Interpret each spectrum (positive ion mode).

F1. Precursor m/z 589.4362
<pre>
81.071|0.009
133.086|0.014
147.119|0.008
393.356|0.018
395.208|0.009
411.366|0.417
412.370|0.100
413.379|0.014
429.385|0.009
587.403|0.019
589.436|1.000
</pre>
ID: C30H62NaO9+; most likely C30H62O9 as [M+Na]+. No structure assigned. Another ion of the same compound would help confirm this. Retention time: 486 s.

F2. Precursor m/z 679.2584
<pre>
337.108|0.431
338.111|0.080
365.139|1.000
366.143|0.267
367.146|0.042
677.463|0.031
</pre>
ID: Ranked ion formulas (unconfirmed): C40H39O10+ (81% of fragment height); C33H43O15+ (81% of fragment height). Retention time: 525 s.

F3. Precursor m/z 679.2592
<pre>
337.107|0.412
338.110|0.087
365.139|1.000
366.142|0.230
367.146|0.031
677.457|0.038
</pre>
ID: Ranked ion formulas (unconfirmed): C33H43O15+ (89% of fragment height). Retention time: 523 s.

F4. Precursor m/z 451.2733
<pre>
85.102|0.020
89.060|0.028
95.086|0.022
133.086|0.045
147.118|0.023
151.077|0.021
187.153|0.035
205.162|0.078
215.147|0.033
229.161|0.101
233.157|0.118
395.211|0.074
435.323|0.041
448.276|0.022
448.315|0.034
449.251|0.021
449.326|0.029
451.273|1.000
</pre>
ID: Ranked ion formulas (unconfirmed): C25H39O7+ (71% of fragment height). Losses from the precursor: C4H8 to 395.211. By mass alone: 89.060 C4H9O2+, 85.102 C6H13+. Retention time: 471 s.

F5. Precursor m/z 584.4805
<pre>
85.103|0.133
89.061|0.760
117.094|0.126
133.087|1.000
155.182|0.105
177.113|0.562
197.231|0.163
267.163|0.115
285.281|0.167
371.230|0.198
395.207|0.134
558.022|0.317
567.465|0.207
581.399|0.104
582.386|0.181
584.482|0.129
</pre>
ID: [M+NH4]+ of C30H62O9; a weak lead is CCCCCCCCCCCCCCOCCOCCOCCOCCOCCOCCOCCOCCO or something close to it. This scan alone may not settle the call. Retention time: 485 s.
Peaks:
  584.482: precursor
  371.230: C16H35O9+
  285.281: C18H37O2+
  177.113: C8H17O4+
  133.087: C6H13O3+
  89.061: C4H9O2+
  85.103: C6H13+
Possible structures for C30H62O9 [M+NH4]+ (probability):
  CCCCCCCCCCCCCCOCCOCCOCCOCCOCCOCCOCCOCCO, p=0.52
  none of these, p=0.48

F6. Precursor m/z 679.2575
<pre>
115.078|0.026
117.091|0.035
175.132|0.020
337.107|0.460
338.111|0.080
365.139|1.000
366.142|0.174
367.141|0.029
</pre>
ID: Ranked ion formulas (unconfirmed): C40H39O10+ (84% of fragment height). Retention time: 539 s.

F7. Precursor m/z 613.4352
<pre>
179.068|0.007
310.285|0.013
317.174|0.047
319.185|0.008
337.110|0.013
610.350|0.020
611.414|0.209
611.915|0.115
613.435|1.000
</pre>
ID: Best ion formula, uncertain: C32H62NaO9+. Another ion of the same compound would help confirm this. Retention time: 512 s.

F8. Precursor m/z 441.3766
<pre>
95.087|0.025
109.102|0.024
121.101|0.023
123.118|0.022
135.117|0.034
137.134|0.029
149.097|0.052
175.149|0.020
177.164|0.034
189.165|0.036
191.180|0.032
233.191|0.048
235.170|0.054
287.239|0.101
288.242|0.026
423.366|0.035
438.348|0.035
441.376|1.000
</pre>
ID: C30H49O2+; most likely C30H48O2 as [M+H]+. No structure assigned. This scan alone may not settle the call. Retention time: 536 s.
Peaks:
  441.376: precursor
  423.366: C30H47O+ (H2O lost)
  287.239: C20H31O+
  235.170: C15H23O2+
  233.191: C16H25O+
  191.180: C14H23+
  189.165: C14H21+
  177.164: C13H21+
  175.149: C13H19+
  149.097: C10H13O+
  137.134: C10H17+
  135.117: C10H15+
  123.118: C9H15+
  121.101: C9H13+
  109.102: C8H13+
  95.087: C7H11+
Possible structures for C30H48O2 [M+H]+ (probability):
  11-oxo-alpha-amyrin, CC1CCC2(C)CCC3(C)C(=CC(=O)C4C5(C)CCC(O)C(C)(C)C5CCC43C)C2C1C, p=0.12
  11-oxo-beta-amyrin, CC1(C)CCC2(C)CCC3(C)C(=CC(=O)C4C5(C)CCC(O)C(C)(C)C5CCC43C)C2C1, p=0.10
  none of these, p=0.78

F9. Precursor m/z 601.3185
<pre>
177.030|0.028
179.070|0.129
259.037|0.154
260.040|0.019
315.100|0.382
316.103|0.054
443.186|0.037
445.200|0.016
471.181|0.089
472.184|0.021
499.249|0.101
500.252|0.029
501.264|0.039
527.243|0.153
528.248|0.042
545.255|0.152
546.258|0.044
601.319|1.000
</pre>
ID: C28H51NaO10P+; most likely C28H51O10P as [M+Na]+. No structure assigned. This scan alone may not settle the call. Retention time: 495 s.
Peaks:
  601.319: precursor
  545.255: C24H43NaO10P+ (C4H8 lost)
  527.243: C24H41NaO9P+ (C4H10O lost)
  471.181: C20H33NaO9P+

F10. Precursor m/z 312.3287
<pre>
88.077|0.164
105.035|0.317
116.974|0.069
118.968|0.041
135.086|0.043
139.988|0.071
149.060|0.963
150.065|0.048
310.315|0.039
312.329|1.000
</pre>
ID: The ion is C20H42NO+. This scan alone may not settle the call. Retention time: 536 s.

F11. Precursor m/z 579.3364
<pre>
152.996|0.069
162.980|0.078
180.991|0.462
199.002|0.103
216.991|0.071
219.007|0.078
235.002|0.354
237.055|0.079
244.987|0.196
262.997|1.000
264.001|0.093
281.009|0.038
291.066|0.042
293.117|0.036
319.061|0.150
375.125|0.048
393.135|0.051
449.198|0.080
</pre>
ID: C28H52O10P+; most likely C28H51O10P as [M+H]+. No structure assigned. This scan alone may not settle the call. Retention time: 494 s.
Peaks:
  449.198: C20H34O9P+
  393.135: C16H26O9P+
  244.987: C8H6O7P+
  216.991: C7H6O6P+
  180.991: C4H6O6P+
  162.980: C4H4O5P+
  152.996: C3H6O5P+
Possible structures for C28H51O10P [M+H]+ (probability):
  CCCCOC(=O)CC(C(=O)OCCCC)P(=O)(OCCCC)C(CC(=O)OCCCC)C(=O)OCCCC (in silico), p=0.13
  none of these, p=0.87

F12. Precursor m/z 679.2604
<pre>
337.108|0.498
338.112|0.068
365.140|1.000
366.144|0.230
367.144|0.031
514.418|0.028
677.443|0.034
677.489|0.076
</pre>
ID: Ranked ion formulas (unconfirmed): C33H43O15+ (82% of fragment height); C31H44NaO15+ (82% of fragment height). Retention time: 491 s.

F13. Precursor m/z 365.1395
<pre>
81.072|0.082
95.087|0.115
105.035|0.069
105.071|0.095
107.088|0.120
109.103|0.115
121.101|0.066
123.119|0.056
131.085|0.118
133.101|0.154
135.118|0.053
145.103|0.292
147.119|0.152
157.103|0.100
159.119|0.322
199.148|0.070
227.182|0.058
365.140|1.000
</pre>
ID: Best ion formula, uncertain: C22H21O5+. Retention time: 526 s.
Peaks:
  365.140: precursor
  159.119: C12H15+
  157.103: C12H13+
  147.119: C11H15+
  145.103: C11H13+
  135.118: C10H15+
  133.101: C10H13+
  131.085: C10H11+
  121.101: C9H13+
  109.103: C8H13+
  105.071: C8H9+
  105.035: C7H5O+
  95.087: C7H11+
  81.072: C6H9+

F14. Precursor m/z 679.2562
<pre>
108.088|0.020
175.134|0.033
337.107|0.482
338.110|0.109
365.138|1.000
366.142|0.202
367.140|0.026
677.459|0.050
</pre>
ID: Ranked ion formulas (unconfirmed): C40H39O10+ (89% of fragment height). Retention time: 548 s.

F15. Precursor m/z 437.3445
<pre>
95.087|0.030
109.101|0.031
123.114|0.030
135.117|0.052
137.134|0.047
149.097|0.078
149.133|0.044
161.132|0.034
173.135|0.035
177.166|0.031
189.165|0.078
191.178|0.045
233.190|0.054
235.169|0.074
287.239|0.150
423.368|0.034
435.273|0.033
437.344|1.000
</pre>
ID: The ion is C30H45O2+. This scan alone may not settle the call. Retention time: 537 s.
Peaks:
  437.344: precursor
  287.239: C20H31O+
  235.169: C15H23O2+
  233.190: C16H25O+
  191.178: C14H23+
  189.165: C14H21+
  177.166: C13H21+
  173.135: C13H17+
  161.132: C12H17+
  149.133: C11H17+
  149.097: C10H13O+
  137.134: C10H17+
  135.117: C10H15+
  109.101: C8H13+
  95.087: C7H11+
Possible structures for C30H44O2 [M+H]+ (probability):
  CC1CCC2(C)CCC3(C)C(=CC(=O)C4C5(C)C=CC(=O)C(C)(C)C5CCC43C)C2C1C (in silico), p=0.10
  CC1(C)CCC2(C)CCC3(C)C(=CC(=O)C4C5(C)C=CC(=O)C(C)(C)C5CCC43C)C2C1 (in silico), p=0.09
  none of these, p=0.81

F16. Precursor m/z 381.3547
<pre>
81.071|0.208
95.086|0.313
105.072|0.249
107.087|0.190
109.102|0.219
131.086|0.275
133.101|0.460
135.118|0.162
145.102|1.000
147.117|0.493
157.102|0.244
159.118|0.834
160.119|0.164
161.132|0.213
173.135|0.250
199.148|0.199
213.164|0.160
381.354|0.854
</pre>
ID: C28H45+; most likely C28H48O2 as [M+H-2H2O]+. No structure assigned. Retention time: 538 s.
Peaks:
  381.354: precursor
  213.164: C16H21+
  199.148: C15H19+
  173.135: C13H17+
  161.132: C12H17+
  159.118: C12H15+
  157.102: C12H13+
  147.117: C11H15+
  145.102: C11H13+
  135.118: C10H15+
  133.101: C10H13+
  131.086: C10H11+
  109.102: C8H13+
  107.087: C8H11+
  105.072: C8H9+
  95.086: C7H11+
  81.071: C6H9+

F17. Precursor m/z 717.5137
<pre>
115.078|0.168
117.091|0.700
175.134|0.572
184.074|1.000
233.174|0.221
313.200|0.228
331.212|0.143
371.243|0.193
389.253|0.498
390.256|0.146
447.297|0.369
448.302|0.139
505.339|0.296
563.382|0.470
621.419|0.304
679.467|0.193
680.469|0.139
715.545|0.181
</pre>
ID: Ranked ion formulas (unconfirmed): C46H69O6+ (87% of fragment height). By mass alone: 115.078 C6H11O2+. Retention time: 551 s.

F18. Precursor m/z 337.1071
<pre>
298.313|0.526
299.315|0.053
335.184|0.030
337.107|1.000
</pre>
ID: Best ion formula, uncertain: C18H18NaO5+. This scan alone may not settle the call. Retention time: 544 s.

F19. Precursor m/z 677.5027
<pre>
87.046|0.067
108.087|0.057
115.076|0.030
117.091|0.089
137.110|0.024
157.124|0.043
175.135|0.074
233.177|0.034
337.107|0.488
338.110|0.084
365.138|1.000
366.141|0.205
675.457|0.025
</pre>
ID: Best ion formula, uncertain: C37H70N2NaO7+. This scan alone may not settle the call. Retention time: 542 s.

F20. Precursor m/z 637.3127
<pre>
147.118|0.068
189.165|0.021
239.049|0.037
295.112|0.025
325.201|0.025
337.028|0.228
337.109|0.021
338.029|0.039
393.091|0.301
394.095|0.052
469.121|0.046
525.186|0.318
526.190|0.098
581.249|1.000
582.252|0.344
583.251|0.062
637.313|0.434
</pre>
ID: Losses from the precursor: C4H8 to 581.249. By mass alone: 147.118 C11H15+. Retention time: 497 s.

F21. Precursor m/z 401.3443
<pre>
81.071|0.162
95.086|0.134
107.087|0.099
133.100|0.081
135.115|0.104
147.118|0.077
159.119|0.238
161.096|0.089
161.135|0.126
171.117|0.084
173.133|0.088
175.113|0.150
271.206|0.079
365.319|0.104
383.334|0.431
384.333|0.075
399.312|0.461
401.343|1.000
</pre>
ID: The ion is C27H45O2+. Likely class: Steroids and steroid derivatives. Retention time: 538 s.
Peaks:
  401.343: precursor
  383.334: C27H43O+ (H2O lost)
  365.319: C27H41+ (2 H2O lost)
  271.206: C19H27O+
  175.113: C12H15O+
  173.133: C13H17+
  171.117: C13H15+
  161.135: C12H17+
  161.096: C11H13O+
  159.119: C12H15+
  147.118: C11H15+
  133.100: C10H13+
  107.087: C8H11+
  95.086: C7H11+
  81.071: C6H9+

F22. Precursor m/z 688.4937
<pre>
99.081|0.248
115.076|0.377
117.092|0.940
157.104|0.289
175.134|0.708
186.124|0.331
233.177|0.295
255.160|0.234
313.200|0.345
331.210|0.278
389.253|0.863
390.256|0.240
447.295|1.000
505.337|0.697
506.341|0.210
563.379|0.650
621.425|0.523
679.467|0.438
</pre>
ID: Ranked ion formulas (unconfirmed): C37H71NO8P+ (95% of fragment height). Retention time: 543 s.

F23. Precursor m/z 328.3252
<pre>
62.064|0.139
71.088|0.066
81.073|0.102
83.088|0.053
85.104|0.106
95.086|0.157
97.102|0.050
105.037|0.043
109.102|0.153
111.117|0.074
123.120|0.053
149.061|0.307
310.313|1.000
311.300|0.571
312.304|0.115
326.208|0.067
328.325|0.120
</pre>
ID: [M+H]+ of C20H41NO2; a weak lead is NAE 18:0, CCCCCCCCCCCCCCCCCC(=O)NCCO or something close to it. Retention time: 491 s.

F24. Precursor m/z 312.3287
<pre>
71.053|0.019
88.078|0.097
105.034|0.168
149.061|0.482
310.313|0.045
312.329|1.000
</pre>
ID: The ion is C20H42NO+. This scan alone may not settle the call. Retention time: 533 s.

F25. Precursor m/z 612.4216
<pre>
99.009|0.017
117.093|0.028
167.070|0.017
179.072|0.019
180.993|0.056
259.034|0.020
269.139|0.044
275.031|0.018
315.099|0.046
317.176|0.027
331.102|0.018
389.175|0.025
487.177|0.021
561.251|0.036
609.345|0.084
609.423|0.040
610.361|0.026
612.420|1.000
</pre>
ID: By mass alone: 117.093 C6H13O2+, 99.009 C4H3O3+. Retention time: 501 s.

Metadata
Species: Homo sapiens
MS platform: maXis
Preparation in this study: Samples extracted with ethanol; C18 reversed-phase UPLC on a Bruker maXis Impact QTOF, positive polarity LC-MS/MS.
Method: C18 RP-UPLC maXis Impact positive mode
Clinical group: healthy late preterm infant
Material: feces
